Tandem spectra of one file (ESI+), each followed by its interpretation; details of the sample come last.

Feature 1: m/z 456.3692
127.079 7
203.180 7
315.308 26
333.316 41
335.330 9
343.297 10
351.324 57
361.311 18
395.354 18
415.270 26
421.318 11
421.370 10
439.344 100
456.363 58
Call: Losses from the precursor: NH3 to 439.344. Candidate ion formulas, none certain: C25H51N3O2P+ (score 0.09, explains 59%). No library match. tR 3.9 min.

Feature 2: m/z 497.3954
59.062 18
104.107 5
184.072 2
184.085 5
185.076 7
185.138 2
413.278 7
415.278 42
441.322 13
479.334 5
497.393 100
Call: Ion formula probably C28H53N2O5+. This ion alone may not settle the call. tR 3.9 min.

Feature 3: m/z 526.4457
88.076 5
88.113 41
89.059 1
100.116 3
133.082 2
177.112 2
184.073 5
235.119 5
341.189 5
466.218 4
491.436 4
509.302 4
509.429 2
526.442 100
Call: By mass alone: 88.113 C5H14N+, 88.076 C4H10NO+. Candidate ion formulas, none certain: C31H60NO5+ (score 0.45, explains 51%). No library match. tR 4.0 min.

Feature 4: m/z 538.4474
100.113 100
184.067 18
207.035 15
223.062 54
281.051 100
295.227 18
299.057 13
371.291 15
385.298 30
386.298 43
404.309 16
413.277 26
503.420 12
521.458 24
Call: Likely siloxane background ion. A better scan would help confirm this. tR 4.0 min.

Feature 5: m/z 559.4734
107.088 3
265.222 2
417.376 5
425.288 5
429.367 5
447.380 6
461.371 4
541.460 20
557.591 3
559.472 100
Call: Ion formula probably C36H63O4+. This ion alone may not settle the call. tR 4.0 min.

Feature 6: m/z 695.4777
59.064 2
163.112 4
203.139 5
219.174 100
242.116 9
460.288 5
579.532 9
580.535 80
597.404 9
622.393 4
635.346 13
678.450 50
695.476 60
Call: Ion formula probably C40H63N4O6+. tR 4.0 min.
Peaks:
  695.476 precursor
  678.450 C40H60N3O6+ loss of NH3
  219.174 C15H23O+
  203.139 C9H19N2O3+

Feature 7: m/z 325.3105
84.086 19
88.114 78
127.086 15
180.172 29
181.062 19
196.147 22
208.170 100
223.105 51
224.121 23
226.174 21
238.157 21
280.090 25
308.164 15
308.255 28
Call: No formula scored well. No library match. tR 4.0 min.

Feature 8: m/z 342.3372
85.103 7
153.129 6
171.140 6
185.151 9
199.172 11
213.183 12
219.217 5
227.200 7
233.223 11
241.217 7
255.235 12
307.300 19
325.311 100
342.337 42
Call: The ion is C21H44NO2+. A better scan would help confirm this. tR 4.0 min.
Peaks:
  342.337 precursor
  325.311 C21H41O2+ loss of NH3
  307.300 C21H39O+ loss of H2O + NH3
  241.217 C15H29O2+
  227.200 C14H27O2+

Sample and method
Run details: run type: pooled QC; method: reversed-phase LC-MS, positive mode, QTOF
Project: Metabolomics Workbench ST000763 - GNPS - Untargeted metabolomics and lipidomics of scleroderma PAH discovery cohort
